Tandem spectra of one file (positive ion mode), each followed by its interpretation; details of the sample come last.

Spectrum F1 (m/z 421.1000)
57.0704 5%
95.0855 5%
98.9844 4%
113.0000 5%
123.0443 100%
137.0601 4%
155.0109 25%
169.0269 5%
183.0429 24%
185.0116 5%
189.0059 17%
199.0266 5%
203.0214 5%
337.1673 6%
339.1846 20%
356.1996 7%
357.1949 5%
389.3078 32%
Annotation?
Fragments with one fitting formula: 123.0443 C7H7O2+, 57.0704 C4H9+. Formula: undetermined. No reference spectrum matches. tR 8.4 min.

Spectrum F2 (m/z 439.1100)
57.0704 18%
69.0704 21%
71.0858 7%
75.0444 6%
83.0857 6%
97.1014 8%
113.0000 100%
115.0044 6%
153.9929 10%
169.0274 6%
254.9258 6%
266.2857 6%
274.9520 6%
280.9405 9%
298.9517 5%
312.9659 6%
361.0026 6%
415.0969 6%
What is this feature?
Fragments with one fitting formula: 97.1014 C7H13+, 83.0857 C6H11+, 75.0444 C3H7O2+, 71.0858 C5H11+, 69.0704 C5H9+, 57.0704 C4H9+. Formula: undetermined. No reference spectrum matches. tR 8.4 min.

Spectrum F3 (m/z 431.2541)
120.0810 19% (C8H10N+)
134.9816 11%
140.0815 5%
166.0873 5% (C9H12NO2+)
169.0266 6%
191.0085 20%
337.2722 5%
431.2535 100% (C24H35N2O5+ (precursor))
Annotation?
Best ion formula, uncertain: C24H35N2O5+. A better scan would help confirm this. tR 8.4 min.

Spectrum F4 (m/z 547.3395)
57.0340 15% (C3H5O+)
67.0547 18% (C5H7+)
69.0703 7% (C5H9+)
71.0494 18% (C4H7O+)
81.0701 32% (C6H9+)
83.0859 15% (C6H11+)
95.0856 26% (C7H11+)
97.1014 7% (C7H13+)
98.9844 22% (H4O4P+)
109.1012 14% (C8H13+)
121.1014 6% (C9H13+)
137.0000 35% (C3H6O4P+)
145.0862 52% (C7H13O3+)
155.0106 100% (C3H8O5P+)
193.0264 14% (C6H10O5P+)
211.0371 13% (C6H12O6P+)
281.0785 62% (C10H18O7P+)
479.2507 14%
Best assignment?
Ion C28H52O8P+, likely [M+H]+ of C28H51O8P; structure open. Likely class: Glycerophospholipids. tR 8.4 min.

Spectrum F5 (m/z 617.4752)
59.0496 31% (C3H7O+)
69.0692 5% (C5H9+)
84.0407 5%
91.9308 6%
169.1995 6%
279.3198 6%
319.2248 100% (C18H32NaO3+)
321.2404 53% (C18H34NaO3+)
404.0407 6%
617.4747 8% (C36H66NaO6+ (precursor))
What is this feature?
Ion C36H66NaO6+, likely [M+Na]+ of C36H66O6; structure open. tR 8.5 min.

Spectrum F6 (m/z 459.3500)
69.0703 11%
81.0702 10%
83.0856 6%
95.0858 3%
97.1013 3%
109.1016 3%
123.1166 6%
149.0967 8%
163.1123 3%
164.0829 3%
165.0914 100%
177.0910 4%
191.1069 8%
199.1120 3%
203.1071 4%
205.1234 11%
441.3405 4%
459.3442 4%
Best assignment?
Formula candidates: C26H51O4S+ (score 0.61, explains 97%). The first would be C26H50O4S as [M+H]+. If C26H51O4S+: fragments: 205.1234 C13H17O2+, 191.1069 C12H15O2+, 165.0914 C10H13O2+, 149.0967 C10H13O+, 123.1166 C9H15+, 83.0856 C6H11+, 81.0702 C6H9+, 69.0703 C5H9+. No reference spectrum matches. tR 8.5 min.

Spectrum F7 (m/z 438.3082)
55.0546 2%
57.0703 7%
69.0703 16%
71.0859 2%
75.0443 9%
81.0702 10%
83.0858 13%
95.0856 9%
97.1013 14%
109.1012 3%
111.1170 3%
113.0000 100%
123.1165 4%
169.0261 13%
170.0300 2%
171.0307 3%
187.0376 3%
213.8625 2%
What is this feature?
Fragments with one fitting formula: 97.1013 C7H13+, 95.0856 C7H11+, 83.0858 C6H11+, 81.0702 C6H9+, 75.0443 C3H7O2+, 69.0703 C5H9+, 57.0703 C4H9+. Formula: undetermined. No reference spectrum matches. tR 8.5 min.

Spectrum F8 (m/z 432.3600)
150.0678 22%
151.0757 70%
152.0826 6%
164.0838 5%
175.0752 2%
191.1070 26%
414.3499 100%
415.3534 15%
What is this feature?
Neutral losses: H2O to 414.3499. Formula candidates: C26H46N3O2+ (score 0.55, explains 82%). The first would be C26H45N3O2 as [M+H]+. If C26H46N3O2+: fragment formulas: 414.3499 C26H44N3O+, 191.1070 C12H15O2+, 152.0826 C7H10N3O+, 151.0757 C9H11O2+. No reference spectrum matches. tR 8.5 min.

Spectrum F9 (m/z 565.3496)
57.0340 3%
59.0498 2%
71.0496 12% (C4H7O+)
81.0703 6% (C6H9+)
95.0855 3%
98.9847 2%
145.0861 100% (C7H13O3+)
155.0109 16% (C3H8O5P+)
193.0261 2%
281.0778 11% (C10H18O7P+)
Best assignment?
Best ion formula, uncertain: C28H54O9P+. tR 8.5 min.

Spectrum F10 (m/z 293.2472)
67.0546 80% (C5H7+)
69.0703 10% (C5H9+)
79.0544 5% (C6H7+)
81.0702 100% (C6H9+)
83.0858 10% (C6H11+)
93.0701 9% (C7H9+)
95.0857 99% (C7H11+)
109.1014 67% (C8H13+)
119.0858 5% (C9H11+)
121.1012 15% (C9H13+)
123.1170 41% (C9H15+)
133.1014 5% (C10H13+)
135.1171 5% (C10H15+)
137.1327 13% (C10H17+)
145.1014 5% (C11H13+)
151.1488 5% (C11H19+)
261.2213 5% (C18H29O+ (loss of CH4O))
293.2484 23% (C19H33O2+ (precursor))
Best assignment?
Tentatively the lipid FA 18:3 methyl ester (C19H32O2, [M+H]+). tR 8.5 min.

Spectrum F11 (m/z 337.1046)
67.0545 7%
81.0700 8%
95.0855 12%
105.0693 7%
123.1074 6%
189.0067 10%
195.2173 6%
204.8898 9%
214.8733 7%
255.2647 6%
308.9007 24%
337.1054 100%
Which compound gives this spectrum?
Best ion formula, uncertain: C18H18NaO5+. A better scan would help confirm this. tR 8.5 min.

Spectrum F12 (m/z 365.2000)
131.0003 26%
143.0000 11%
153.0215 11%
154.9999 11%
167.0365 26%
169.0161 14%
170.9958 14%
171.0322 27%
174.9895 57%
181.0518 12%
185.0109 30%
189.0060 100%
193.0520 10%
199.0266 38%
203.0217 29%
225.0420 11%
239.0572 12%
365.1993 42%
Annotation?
Likely metal adduct ion. tR 8.5 min.

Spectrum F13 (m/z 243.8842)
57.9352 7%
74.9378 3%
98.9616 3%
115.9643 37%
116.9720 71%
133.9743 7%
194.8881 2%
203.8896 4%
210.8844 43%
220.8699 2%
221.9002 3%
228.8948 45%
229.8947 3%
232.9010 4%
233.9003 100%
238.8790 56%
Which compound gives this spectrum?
Likely inorganic or metal-containing ion. tR 8.5 min.

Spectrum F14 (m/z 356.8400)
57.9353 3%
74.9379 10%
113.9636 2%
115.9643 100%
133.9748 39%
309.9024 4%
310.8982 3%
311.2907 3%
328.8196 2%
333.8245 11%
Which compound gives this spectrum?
Likely inorganic or metal-containing ion. tR 8.5 min.

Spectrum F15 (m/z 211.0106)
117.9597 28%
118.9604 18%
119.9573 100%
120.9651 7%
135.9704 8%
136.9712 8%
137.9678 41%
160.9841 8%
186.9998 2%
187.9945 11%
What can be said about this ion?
Likely inorganic or metal-containing ion. tR 8.6 min.

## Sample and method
Organism: Mus musculus
Mass spectrometer: Q Exactive
Method: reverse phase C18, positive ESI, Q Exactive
Material: caecum
Extract: methanol-water (1:1)
Data set: ABX 3D Mouse Plates 1-16
